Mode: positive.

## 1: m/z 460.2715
119.0856 18 <C9H11+>; 131.0702 6 <C6H11O3+>; 133.0650 100 <C9H9O+>; 135.0806 4 <C9H11O+>; 236.1487 3; 263.1284 3; 281.1382 18 <C15H21O5+ loss of C11H17NO>
ID: Tentative composition C26H38NO6+. RT 5.1 min.

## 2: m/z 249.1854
137.0598 11 <C8H9O2+ loss of C8H16>; 193.1226 71 <C12H17O2+ loss of C4H8>; 249.1852 100 <precursor>
ID: [M+H]+ of C16H24O2, probably 3',5'-Bis(tert-butyl)-4'-hydroxyacetophenone, CC(=O)c1cc(C(C)(C)C)c(O)c(C(C)(C)C)c1. RT 5.2 min.
Possible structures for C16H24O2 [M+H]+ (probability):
3',5'-Bis(tert-butyl)-4'-hydroxyacetophenone, CC(=O)c1cc(C(C)(C)C)c(O)c(C(C)(C)C)c1 (0.86)
1-(3,5-dibutyl-4-hydroxyphenyl)ethanone, CCCCc1cc(C(C)=O)cc(CCCC)c1O (0.04)
other (0.10)

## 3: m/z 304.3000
91.0544 44 <C7H7+>; 212.2375 24 <C14H30N+ loss of C7H8>; 304.2998 100 <precursor>
ID: Benzododecinium, CCCCCCCCCCCC[N+](C)(C)Cc1ccccc1 or a close isomer (C21H38N, [M]+). Class: Benzene and substituted derivatives. RT 5.2 min.
Possible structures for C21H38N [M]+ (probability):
Benzododecinium, CCCCCCCCCCCC[N+](C)(C)Cc1ccccc1 (0.97)
other (0.03)

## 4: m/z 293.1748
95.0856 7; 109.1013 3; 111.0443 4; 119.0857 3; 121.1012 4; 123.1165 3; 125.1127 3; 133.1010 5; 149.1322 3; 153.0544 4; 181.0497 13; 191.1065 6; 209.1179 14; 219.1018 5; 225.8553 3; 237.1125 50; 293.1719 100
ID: Mass differences fit C4H8 to 237.1125. Tentative formulas, best first: C17H25O4+ (score 0.86, explains 91%). Top candidate: [M+H]+ of C17H24O4. Assuming C17H25O4+: peaks explained: 237.1125 C13H17O4+, 219.1018 C13H15O3+, 209.1179 C12H17O3+, 191.1065 C12H15O2+, 181.0497 C9H9O4+, 153.0544 C8H9O3+, 149.1322 C11H17+, 133.1010 C10H13+, 123.1165 C9H15+, 121.1012 C9H13+, 119.0857 C9H11+, 111.0443 C6H7O2+, 109.1013 C8H13+, 95.0856 C7H11+. RT 5.3 min.

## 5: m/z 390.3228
75.8932 2; 81.0701 27 <C6H9+>; 83.0858 17 <C6H11+>; 85.1012 5 <C6H13+>; 93.0705 3; 95.0857 27 <C7H11+>; 97.1013 14 <C7H13+>; 109.1014 15 <C8H13+>; 111.1170 5 <C8H15+>; 119.0865 3; 123.1168 7 <C9H15+>; 133.1012 4 <C10H13+>; 137.1327 3; 147.1165 5 <C11H15+>; 151.1122 5 <C10H15O+>; 155.1432 17 <C10H19O+>; 167.9948 5; 245.2275 14 <C18H29+ loss of C3H15NO5>; 253.2519 3; 263.2360 12 <C18H31O+ loss of C3H13NO4>; 281.2473 5 <C18H33O2+ loss of C3H11NO3>; 299.2593 15 <C18H35O3+ loss of C3H9NO2>; 355.2852 100 <C21H39O4+ loss of H2O + NH3>
ID: Likely the lipid MG 18:1;O (C21H40O5, [M+NH4]+). RT 5.3 min.

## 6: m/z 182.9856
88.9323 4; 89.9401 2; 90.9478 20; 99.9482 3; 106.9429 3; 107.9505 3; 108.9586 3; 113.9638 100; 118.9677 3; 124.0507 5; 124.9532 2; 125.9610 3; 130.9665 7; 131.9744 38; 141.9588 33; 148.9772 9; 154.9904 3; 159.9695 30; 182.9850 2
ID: Reads as inorganic or metal-containing ion. RT 5.4 min.

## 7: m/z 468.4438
81.0700 3; 84.0810 3; 85.0649 3 <C5H9O+>; 89.0598 36; 95.0857 3; 102.0915 18 <C5H12NO+>; 123.1165 3; 133.0861 23; 177.1129 6; 283.1750 18; 311.2944 54 <C20H39O2+ loss of C9H19NO>; 328.3217 9 <C20H42NO2+ loss of C9H16O>; 332.2605 3; 368.3527 79 <C23H46NO2+ loss of C6H12O>; 468.4419 100 <precursor>
ID: [M+H]+ of C29H57NO3; a weak lead is CCCCCCCCCCCCCCCCCC(=O)OCCN1C(C)(C)CC(O)CC1(C)C or something close to it. Class: Fatty Acyls. RT 5.4 min.
Possible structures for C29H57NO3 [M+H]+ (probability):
CCCCCCCCCCCCCCCCCC(=O)OCCN1C(C)(C)CC(O)CC1(C)C (0.39)
other (0.61)

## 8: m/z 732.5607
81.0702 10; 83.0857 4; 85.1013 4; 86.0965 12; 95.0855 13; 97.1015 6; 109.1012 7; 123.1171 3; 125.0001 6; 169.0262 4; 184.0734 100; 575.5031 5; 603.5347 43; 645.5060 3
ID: Small ions: 109.1012 C8H13+, 97.1015 C7H13+, 95.0855 C7H11+, 86.0965 C5H12N+, 81.0702 C6H9+. RT 5.4 min.

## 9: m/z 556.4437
85.1013 16 <C6H13+>; 87.0443 5 <C4H7O2+>; 89.0598 100 <C4H9O2+>; 97.1013 2; 117.0909 13 <C6H13O2+>; 131.0703 28 <C6H11O3+>; 133.0859 56 <C6H13O3+>; 175.1328 2; 177.1124 20 <C8H17O4+>; 213.2213 2; 257.2478 9 <C16H33O2+>; 371.2254 6; 539.4194 10
ID: [M+NH4]+ of C28H58O9; a weak lead is Octaethylene glycol monododecyl ether, CCCCCCCCCCCCOCCOCCOCCOCCOCCOCCOCCOCCO or something close to it. Class: Organooxygen compounds. RT 5.4 min.
Possible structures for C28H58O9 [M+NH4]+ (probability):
Octaethylene glycol monododecyl ether, CCCCCCCCCCCCOCCOCCOCCOCCOCCOCCOCCOCCO (0.58)
other (0.42)

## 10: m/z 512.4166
85.1013 13 <C6H13+>; 89.0598 100 <C4H9O2+>; 97.1013 2; 111.1170 3; 117.0912 8 <C6H13O2+>; 133.0860 61 <C6H13O3+>; 177.1120 20 <C8H17O4+>; 221.1381 3; 257.2472 6 <C16H33O2+>; 283.1755 2; 301.2755 3; 327.2005 10 <C14H31O8+ loss of C12H27N>; 362.1602 2; 368.3532 3; 381.7067 2; 495.3895 16 <C26H55O8+ loss of NH3>
ID: Likely Dodecylheptaglycol, CCCCCCCCCCCCOCCOCCOCCOCCOCCOCCOCCO or a close isomer (C26H54O8, [M+NH4]+). RT 5.5 min.
Possible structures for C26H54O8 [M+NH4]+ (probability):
Dodecylheptaglycol, CCCCCCCCCCCCOCCOCCOCCOCCOCCOCCOCCO (0.70)
other (0.30)

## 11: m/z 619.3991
81.0701 9 <C6H9+>; 95.0857 16 <C7H11+>; 107.0857 14 <C8H11+>; 109.1012 12 <C8H13+>; 119.0492 7 <C8H7O+>; 119.0858 21 <C9H11+>; 121.1012 17 <C9H13+>; 123.1166 12 <C9H15+>; 133.1012 18 <C10H13+>; 135.1167 12 <C10H15+>; 147.0441 100 <C9H7O2+>; 147.1167 16 <C11H15+>; 149.1325 9 <C11H17+>; 159.1172 11 <C12H15+>; 161.1323 13 <C12H17+>; 165.0549 42 <C9H9O3+>; 175.1482 13 <C13H19+>; 177.1639 25 <C13H21+>; 189.1640 29 <C14H21+>; 191.1797 9 <C14H23+>; 201.1638 27 <C15H21+>; 203.1796 39 <C15H23+>; 215.1793 20 <C16H23+>; 247.1696 9 <C16H23O2+>; 261.1856 17 <C17H25O2+>; 391.3366 9 <C29H43+>; 409.3472 8 <C29H45O+>; 437.3423 29 <C30H45O2+ loss of C9H10O4>
ID: [M+H]+ of C39H54O6; a weak lead is 3-O-cis-Coumaroylmaslinic acid, CC1(C)CCC2(C(=O)O)CCC3(C)C(=CCC4C5(C)CC(O)C(OC(=O)C=Cc6ccc(O)cc6)C(C)(C)C5CCC43C)C2C1 or something close to it. RT 5.5 min.
Possible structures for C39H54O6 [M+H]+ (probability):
3-O-cis-Coumaroylmaslinic acid, CC1(C)CCC2(C(=O)O)CCC3(C)C(=CCC4C5(C)CC(O)C(OC(=O)C=Cc6ccc(O)cc6)C(C)(C)C5CCC43C)C2C1 (0.17)
CC1CCC2(C(=O)O)CCC3(C)C(=CCC4C5(C)CC(O)C(OC(=O)C=Cc6ccc(O)cc6)C(C)(C)C5CCC43C)C2C1C (0.09)
other (0.74)

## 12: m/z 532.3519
85.0649 7 <C5H9O+>; 85.1013 5 <C6H13+>; 89.0598 45 <C4H9O2+>; 91.0542 10 <C7H7+>; 111.0802 8 <C7H11O+>; 112.0838 5; 127.0753 5 <C7H11O2+>; 133.0857 23 <C6H13O3+>; 133.1014 96 <C10H13+>; 134.1046 37; 149.0960 25 <C10H13O+>; 150.0996 6; 153.0904 6 <C9H13O2+>; 171.1015 18 <C9H15O3+>; 172.1041 5; 177.1127 7 <C8H17O4+>; 239.1497 6 <C10H23O6+>; 263.0468 32; 317.6994 4; 319.1095 61; 375.1717 100; 400.2968 5; 422.1003 4; 431.2333 41 <C18H39O9S+ loss of C6H15N>; 435.3677 37 <C24H51O6+ loss of H3NO3S>; 461.2203 5; 487.2966 23; 532.3552 23 <precursor>
ID: Ion formula C24H54NO9S+; adduct and structure open. Class: Organic sulfuric acids and derivatives. This scan alone may not settle the call. RT 5.5 min.

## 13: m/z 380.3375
85.1013 18 <C6H13+>; 89.0598 100; 97.1015 3; 107.0707 9 <C4H11O3+>; 111.1165 2; 133.0859 42; 151.0968 6 <C6H15O4+>; 177.1122 11; 195.1229 42 <C8H19O5+ loss of C12H27N>; 257.2473 2; 363.3112 43 <C20H43O5+ loss of NH3>; 380.3318 14
ID: Likely 3,6,9,12-Tetraoxatetracosan-1-ol, CCCCCCCCCCCCOCCOCCOCCOCCO or a close isomer (C20H42O5, [M+NH4]+). Class: Organooxygen compounds. RT 5.5 min.
Possible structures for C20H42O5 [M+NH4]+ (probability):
3,6,9,12-Tetraoxatetracosan-1-ol, CCCCCCCCCCCCOCCOCCOCCOCCO (0.83)
2-[2-[2-[2-(3-methylundecoxy)ethoxy]ethoxy]ethoxy]ethanol, CCCCCCCCC(C)CCOCCOCCOCCOCCO (0.06)
other (0.11)

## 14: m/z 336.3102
81.0701 25 <C6H9+>; 83.0857 20 <C6H11+>; 85.1012 16 <C6H13+>; 89.0598 100; 93.0700 7 <C7H9+>; 95.0855 32 <C7H11+>; 97.1011 23 <C7H13+>; 100.0758 3; 105.0700 6 <C8H9+>; 107.0699 3; 107.0855 9 <C8H11+>; 109.1012 21 <C8H13+>; 111.1170 4; 114.0913 7; 119.0856 3; 121.1010 10 <C9H13+>; 123.1167 11 <C9H15+>; 133.0861 24; 133.1014 7 <C10H13+>; 135.1169 11 <C10H15+>; 137.1329 3; 147.1169 4 <C11H15+ loss of C7H27NO4>; 149.1325 3; 151.0967 68 <C6H15O4+ loss of C12H27N>; 161.1326 4; 163.1482 3; 301.2885 13; 319.2953 17
ID: Likely Triethylene Glycol Monododecyl Ether, CCCCCCCCCCCCOCCOCCOCCO or a close isomer (C18H38O4, [M+NH4]+). Class: Organooxygen compounds. RT 5.5 min.
Possible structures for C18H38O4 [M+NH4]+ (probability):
Triethylene Glycol Monododecyl Ether, CCCCCCCCCCCCOCCOCCOCCO (0.78)
2-[2-[2-(3-methylundecoxy)ethoxy]ethoxy]ethanol, CCCCCCCCC(C)CCOCCOCCOCCO (0.03)
other (0.19)

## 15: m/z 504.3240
263.0466 27 <C13H12O4P+>; 319.1093 49 <C17H20O4P+ loss of C12H27N>; 375.1722 100 <C21H28O4P+ loss of C8H19N>; 431.2346 48 <C25H36O4P+ loss of C4H11N>; 487.2973 28 <C29H44O4P+ loss of NH3>
ID: Tentatively CC(C)(C)c1cc2c(c(C(C)(C)C)c1)OP(=O)(O)Oc1c(cc(C(C)(C)C)cc1C(C)(C)C)C2 (C29H43O4P, [M+NH4]+). RT 5.5 min.
Possible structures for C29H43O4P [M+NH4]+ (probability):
CC(C)(C)c1cc2c(c(C(C)(C)C)c1)OP(=O)(O)Oc1c(cc(C(C)(C)C)cc1C(C)(C)C)C2 (0.63)
other (0.37)

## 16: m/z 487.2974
263.0468 38 <C13H12O4P+>; 319.1094 49 <C17H20O4P+ loss of C12H24>; 375.1723 100 <C21H28O4P+ loss of C8H16>; 431.2347 21 <C25H36O4P+ loss of C4H8>; 487.2980 2 <precursor>
ID: Tentatively CC(C)(C)c1cc2c(c(C(C)(C)C)c1)OP(=O)(O)Oc1c(cc(C(C)(C)C)cc1C(C)(C)C)C2 (C29H43O4P, [M+H]+). Class: Organic phosphoric acids and derivatives. RT 5.5 min.
Possible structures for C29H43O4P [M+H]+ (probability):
CC(C)(C)c1cc2c(c(C(C)(C)C)c1)OP(=O)(O)Oc1c(cc(C(C)(C)C)cc1C(C)(C)C)C2 (0.54)
CC(C)(C)c1ccc2c(C(C)(C)C)c1Cc1c(C(C)(C)C)ccc(c1C(C)(C)C)OP(=O)(O)O2 (0.04)
COP1(=O)Oc2c(cc(C(C)(C)C)cc2C(C)(C)C)-c2cc(C(C)(C)C)cc(C(C)(C)C)c2O1 (0.04)
CC(C)(C)c1cc2c(c(C(C)(C)C)c1)Cc1c(cc(C(C)(C)C)cc1C(C)(C)C)OP(=O)(O)O2 (0.04)
other (0.34)

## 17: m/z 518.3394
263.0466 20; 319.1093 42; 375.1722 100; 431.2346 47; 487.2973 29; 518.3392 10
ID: Mass differences fit CH5N to 487.2973. Tentative formulas, best first: C30H49NO4P+ (score 0.27, explains 100%). RT 5.5 min.

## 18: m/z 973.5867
263.0468 22 <C13H12O4P+>; 319.1093 41 <C17H20O4P+>; 375.1723 100 <C21H28O4P+>; 431.2348 40 <C25H36O4P+>; 487.2975 18
ID: Tentative composition C58H87O8P2+. RT 5.5 min.
Possible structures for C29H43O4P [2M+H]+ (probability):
CC(C)(C)c1cc2c(c(C(C)(C)C)c1)OP(=O)(O)Oc1c(cc(C(C)(C)C)cc1C(C)(C)C)C2 (0.30)
other (0.70)

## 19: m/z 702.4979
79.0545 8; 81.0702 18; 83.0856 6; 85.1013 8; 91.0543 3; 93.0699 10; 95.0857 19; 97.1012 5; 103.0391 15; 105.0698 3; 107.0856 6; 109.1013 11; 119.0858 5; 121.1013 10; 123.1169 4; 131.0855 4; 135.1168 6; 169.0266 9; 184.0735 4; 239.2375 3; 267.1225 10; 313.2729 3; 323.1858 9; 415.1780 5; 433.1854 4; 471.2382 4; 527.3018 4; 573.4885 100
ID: Small ions: 135.1168 C10H15+, 121.1013 C9H13+, 109.1013 C8H13+, 107.0856 C8H11+, 103.0391 C4H7O3+, 97.1012 C7H13+, 95.0857 C7H11+, 93.0699 C7H9+, 85.1013 C6H13+, 83.0856 C6H11+, 81.0702 C6H9+, 79.0545 C6H7+. Tentative formulas, best first: C41H68NO8+ (score 0.16, explains 92%). RT 5.6 min.

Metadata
Organism: Cucumis melo
MS platform: Q Exactive
Sample: treatment: Pseudomonas 3610; material: root
Dataset: bacterized plants
